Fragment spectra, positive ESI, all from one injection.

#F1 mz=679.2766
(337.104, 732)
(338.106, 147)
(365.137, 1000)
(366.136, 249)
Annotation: Candidate ion formulas, none certain: C37H43O12+, score 0.24. It comes off at 170 s.

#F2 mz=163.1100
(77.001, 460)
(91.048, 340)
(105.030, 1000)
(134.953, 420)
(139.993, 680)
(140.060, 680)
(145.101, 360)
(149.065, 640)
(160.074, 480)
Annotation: Best ion formula, uncertain: C11H15O+. A better scan would help confirm this. It comes off at 176 s.

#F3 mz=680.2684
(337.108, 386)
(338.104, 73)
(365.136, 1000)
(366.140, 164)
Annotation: Candidate ion formulas, none certain: C36H42NO12+, score 0.17. It comes off at 182 s.

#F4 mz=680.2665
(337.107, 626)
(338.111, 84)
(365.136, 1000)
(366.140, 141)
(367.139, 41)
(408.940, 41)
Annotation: Candidate ion formulas, none certain: C36H42NO12+, score 0.08. It comes off at 239 s.

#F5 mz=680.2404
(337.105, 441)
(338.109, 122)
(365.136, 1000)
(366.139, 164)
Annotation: Candidate ion formulas, none certain: C28H42NO18+, score 0.44. It comes off at 247 s.

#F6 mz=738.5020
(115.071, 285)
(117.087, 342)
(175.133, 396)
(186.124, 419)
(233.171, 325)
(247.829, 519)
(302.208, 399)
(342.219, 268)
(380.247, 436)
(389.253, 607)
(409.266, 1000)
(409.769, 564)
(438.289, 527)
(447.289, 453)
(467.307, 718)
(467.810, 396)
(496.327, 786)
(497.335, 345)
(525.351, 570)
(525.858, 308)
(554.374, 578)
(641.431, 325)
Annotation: Candidate ion formulas, none certain: C41H73NO8P+, score 0.11. It comes off at 366 s.

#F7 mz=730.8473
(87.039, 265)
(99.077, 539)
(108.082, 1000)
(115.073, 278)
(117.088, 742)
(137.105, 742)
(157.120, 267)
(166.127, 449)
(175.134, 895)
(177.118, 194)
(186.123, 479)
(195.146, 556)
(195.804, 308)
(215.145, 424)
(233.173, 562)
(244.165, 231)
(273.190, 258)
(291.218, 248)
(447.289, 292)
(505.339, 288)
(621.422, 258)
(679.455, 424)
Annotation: Fragments with one fitting formula: 108.082 C7H10N+. It comes off at 376 s.

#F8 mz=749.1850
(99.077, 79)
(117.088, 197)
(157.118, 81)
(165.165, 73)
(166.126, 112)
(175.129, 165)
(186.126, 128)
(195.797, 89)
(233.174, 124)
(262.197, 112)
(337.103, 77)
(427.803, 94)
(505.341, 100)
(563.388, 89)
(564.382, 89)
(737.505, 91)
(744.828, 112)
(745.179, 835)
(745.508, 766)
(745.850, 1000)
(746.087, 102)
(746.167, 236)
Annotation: Fragments with one fitting formula: 165.165 C12H21+. It comes off at 387 s.

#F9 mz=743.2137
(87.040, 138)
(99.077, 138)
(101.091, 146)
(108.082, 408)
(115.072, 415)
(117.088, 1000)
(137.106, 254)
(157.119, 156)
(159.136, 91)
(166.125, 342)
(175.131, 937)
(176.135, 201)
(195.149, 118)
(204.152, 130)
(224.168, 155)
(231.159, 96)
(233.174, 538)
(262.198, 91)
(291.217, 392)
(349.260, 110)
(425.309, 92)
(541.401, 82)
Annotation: Fragments with one fitting formula: 108.082 C7H10N+. It comes off at 415 s.

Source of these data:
Instrument: maXis
Run type: blank
Dataset: DrugMetabolism
Tags: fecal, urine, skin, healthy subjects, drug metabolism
